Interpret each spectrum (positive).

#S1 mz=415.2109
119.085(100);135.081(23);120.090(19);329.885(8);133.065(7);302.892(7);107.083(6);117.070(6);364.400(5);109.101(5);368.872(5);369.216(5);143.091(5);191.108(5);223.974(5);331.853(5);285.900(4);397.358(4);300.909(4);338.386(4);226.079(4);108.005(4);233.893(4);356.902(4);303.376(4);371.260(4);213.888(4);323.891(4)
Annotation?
C24H31O6+; most likely C24H30O6 as [M+H]+. No structure assigned. Confidence 0.81. RT = 5.8 min.
Fragment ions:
- 109.101 = C8H13+
- 117.070 = C9H9+
- 119.085 = C9H11+
- 133.065 = C9H9O+
- 135.081 = C9H11O+
- 191.108 = C12H15O2+

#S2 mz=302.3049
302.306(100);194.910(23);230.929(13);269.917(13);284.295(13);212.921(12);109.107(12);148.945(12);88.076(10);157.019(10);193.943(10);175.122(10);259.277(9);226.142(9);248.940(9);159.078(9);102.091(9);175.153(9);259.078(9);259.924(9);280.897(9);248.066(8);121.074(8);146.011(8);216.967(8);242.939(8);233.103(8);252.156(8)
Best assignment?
Tentative composition C18H40NO2+. RT = 5.9 min

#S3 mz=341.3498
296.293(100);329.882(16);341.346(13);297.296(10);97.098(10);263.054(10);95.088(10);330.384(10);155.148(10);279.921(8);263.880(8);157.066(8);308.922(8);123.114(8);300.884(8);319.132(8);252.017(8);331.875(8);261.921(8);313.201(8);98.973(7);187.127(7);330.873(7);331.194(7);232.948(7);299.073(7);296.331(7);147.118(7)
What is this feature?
Tentative composition C21H45N2O+. A better scan would help confirm this. Confidence 0.82. RT = 6.5 min.
Fragment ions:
- 296.293 = C19H38NO+ (loss of C2H7N)
- 296.331 = C20H42N+ (loss of CH3NO)

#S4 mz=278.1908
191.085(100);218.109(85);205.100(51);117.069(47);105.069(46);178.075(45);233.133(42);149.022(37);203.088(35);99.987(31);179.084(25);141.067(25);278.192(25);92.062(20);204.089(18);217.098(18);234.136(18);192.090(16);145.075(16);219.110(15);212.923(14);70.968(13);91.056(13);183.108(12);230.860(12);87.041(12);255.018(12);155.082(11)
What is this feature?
The ion is C20H24N+. A better scan would help confirm this. Some main peaks are unassigned, so the spectrum may be mixed. RT = 6.8 min

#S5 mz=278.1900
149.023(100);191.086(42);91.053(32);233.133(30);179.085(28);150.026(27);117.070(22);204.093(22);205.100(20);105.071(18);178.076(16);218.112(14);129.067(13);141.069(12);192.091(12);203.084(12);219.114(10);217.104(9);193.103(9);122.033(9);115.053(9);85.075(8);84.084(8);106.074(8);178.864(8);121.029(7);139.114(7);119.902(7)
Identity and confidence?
The ion is C20H24N+. Some main peaks are unassigned, so the spectrum may be mixed. RT = 7.3 min

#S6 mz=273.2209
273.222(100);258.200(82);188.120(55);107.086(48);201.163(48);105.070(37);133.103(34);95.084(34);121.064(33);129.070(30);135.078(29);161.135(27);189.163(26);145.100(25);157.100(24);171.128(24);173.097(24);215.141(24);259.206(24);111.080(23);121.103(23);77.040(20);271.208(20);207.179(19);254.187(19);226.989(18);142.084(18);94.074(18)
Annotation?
Tentative composition C19H29O+. RT = 8.0 min

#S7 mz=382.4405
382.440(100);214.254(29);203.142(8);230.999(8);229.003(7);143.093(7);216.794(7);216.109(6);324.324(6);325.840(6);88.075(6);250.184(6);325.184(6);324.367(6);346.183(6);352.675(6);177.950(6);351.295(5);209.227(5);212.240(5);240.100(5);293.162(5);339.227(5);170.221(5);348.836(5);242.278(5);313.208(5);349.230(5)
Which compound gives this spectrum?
Tentative composition C26H56N+. RT = 8.3 min

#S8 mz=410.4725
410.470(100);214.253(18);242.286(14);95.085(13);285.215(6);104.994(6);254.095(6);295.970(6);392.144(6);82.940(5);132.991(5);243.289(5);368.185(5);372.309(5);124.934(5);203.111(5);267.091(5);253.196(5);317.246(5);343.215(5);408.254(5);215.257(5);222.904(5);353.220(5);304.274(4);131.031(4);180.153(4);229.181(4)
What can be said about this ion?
Tentative composition C28H60N+. RT = 8.8 min

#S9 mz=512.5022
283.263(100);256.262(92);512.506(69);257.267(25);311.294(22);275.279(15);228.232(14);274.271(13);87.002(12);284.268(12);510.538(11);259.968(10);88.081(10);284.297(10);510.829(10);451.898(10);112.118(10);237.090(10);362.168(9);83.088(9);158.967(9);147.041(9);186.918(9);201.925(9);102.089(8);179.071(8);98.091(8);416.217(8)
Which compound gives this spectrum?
Tentative composition C32H66NO3+. Confidence 0.76. RT = 9.1 min.
Fragment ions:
- 228.232 = C14H30NO+
- 256.262 = C16H34NO+
- 283.263 = C18H35O2+
- 284.297 = C18H38NO+
- 311.294 = C20H39O2+
- 512.506 = C32H66NO3+ (precursor)

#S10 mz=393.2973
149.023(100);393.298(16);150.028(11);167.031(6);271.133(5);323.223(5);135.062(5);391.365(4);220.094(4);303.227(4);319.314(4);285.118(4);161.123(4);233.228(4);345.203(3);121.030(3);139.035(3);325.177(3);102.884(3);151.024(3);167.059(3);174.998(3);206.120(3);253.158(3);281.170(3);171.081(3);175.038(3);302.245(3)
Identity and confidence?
Tentative composition C22H42NaO4+. The call may need more than this one scan. RT = 9.2 min

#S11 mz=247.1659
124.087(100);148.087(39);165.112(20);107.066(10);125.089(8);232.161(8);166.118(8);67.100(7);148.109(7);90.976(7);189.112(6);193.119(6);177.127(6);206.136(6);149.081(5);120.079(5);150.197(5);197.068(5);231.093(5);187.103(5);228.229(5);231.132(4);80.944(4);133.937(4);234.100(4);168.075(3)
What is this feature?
The ion is C12H19N6+. A better scan would help confirm this. Confidence 0.96. RT = 9.2 min.
Fragment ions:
- 124.087 = C6H10N3+ (loss of C6H9N3)
- 148.087 = C8H10N3+ (loss of C4H9N3)
- 149.081 = C7H9N4+ (loss of C5H10N2)
- 189.112 = C10H13N4+ (loss of C2H6N2)
- 193.119 = C8H13N6+ (loss of C4H6)

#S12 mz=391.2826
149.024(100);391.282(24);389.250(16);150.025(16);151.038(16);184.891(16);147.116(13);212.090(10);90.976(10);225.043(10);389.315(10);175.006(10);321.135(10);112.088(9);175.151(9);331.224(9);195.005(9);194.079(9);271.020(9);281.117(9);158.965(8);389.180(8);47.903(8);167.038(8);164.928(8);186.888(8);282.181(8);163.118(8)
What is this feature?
Tentative composition C24H39O4+. Class: Benzene and substituted derivatives. A better scan would help confirm this. Confidence 0.83. RT = 9.2 min.
Fragment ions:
- 147.116 = C11H15+
- 149.024 = C8H5O3+
- 331.224 = C21H31O3+ (loss of C3H8O)
- 391.282 = C24H39O4+ (precursor)

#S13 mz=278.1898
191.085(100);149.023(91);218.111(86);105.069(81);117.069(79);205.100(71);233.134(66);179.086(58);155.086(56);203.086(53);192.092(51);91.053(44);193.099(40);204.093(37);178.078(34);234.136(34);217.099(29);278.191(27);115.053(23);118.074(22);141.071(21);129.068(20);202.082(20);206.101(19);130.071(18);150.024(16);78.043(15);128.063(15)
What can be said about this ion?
The ion is C20H24N+. RT = 9.5 min

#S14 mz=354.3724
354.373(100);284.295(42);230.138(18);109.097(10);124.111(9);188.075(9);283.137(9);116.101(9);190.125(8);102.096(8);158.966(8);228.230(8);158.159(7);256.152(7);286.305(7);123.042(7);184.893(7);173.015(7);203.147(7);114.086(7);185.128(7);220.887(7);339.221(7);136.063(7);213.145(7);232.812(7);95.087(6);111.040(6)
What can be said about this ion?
Tentative composition C23H48NO+. A better scan would help confirm this. RT = 9.5 min

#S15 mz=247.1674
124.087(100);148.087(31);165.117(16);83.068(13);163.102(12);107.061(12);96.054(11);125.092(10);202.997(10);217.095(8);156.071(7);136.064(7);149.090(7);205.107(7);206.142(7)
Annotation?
Tentative composition C12H19N6+. A better scan would help confirm this. Confidence 0.87. RT = 10.5 min.
Fragment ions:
- 96.054 = C4H6N3+ (loss of C8H13N3)
- 107.061 = C6H7N2+ (loss of C6H12N4)
- 124.087 = C6H10N3+ (loss of C6H9N3)
- 148.087 = C8H10N3+ (loss of C4H9N3)

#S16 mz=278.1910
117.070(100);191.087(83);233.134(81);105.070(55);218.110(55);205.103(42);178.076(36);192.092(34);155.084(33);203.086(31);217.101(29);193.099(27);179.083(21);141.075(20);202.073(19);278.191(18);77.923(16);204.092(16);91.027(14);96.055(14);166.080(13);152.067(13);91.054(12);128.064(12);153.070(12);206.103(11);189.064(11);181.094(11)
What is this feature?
The ion is C20H24N+. A better scan would help confirm this. RT = 12.7 min

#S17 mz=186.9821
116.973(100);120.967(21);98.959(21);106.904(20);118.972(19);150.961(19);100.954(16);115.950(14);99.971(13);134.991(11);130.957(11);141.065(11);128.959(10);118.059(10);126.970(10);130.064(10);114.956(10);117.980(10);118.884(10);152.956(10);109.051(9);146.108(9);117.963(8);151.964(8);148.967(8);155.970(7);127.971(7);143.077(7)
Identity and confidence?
Mass differences fit 2 H2O to 150.961. Candidate ion formulas, none certain: C3H8O5PS+ (42% of fragment height). RT = 13.1 min

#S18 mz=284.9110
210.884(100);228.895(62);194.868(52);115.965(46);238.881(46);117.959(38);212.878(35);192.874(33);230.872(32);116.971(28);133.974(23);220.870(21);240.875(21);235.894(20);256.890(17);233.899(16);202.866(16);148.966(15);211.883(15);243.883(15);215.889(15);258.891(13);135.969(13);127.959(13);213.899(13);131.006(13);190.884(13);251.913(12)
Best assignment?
Likely inorganic or metal-containing ion. Confidence 0.80. RT = 13.6 min

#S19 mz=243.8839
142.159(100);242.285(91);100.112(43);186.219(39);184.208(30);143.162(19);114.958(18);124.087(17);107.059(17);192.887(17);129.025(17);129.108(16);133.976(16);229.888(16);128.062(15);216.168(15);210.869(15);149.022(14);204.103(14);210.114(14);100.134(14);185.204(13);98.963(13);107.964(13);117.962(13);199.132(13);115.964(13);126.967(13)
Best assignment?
Not annotated. RT = 13.6 min

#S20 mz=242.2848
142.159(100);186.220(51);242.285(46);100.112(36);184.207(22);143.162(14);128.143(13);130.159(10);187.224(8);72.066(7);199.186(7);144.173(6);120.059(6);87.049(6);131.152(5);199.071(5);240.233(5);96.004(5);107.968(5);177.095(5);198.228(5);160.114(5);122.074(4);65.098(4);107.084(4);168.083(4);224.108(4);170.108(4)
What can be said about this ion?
Likely Tetrabutylammonium, CCCC[N+](CCCC)(CCCC)CCCC (C16H36N, [M]+). Class: Organonitrogen compounds. Confidence 0.79. RT = 14.0 min.
Fragment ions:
- 100.112 = C6H14N+ (loss of C10H22)
- 128.143 = C8H18N+ (loss of C8H18)
- 130.159 = C8H20N+ (loss of C8H16)
- 142.159 = C9H20N+ (loss of C7H16)
- 184.207 = C12H26N+ (loss of C4H10)
- 186.220 = C12H28N+ (loss of C4H8)
- 242.285 = C16H36N+ (precursor)
Candidates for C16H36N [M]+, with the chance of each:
- 79% Tetrabutylammonium, CCCC[N+](CCCC)(CCCC)CCCC
- 21% something else

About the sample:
Acquired on: maXis
Study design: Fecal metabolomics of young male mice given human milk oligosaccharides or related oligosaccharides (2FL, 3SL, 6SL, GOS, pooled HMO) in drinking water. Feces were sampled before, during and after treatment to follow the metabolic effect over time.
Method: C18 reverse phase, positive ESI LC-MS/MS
Run type: blank
Tags: Metabolomics
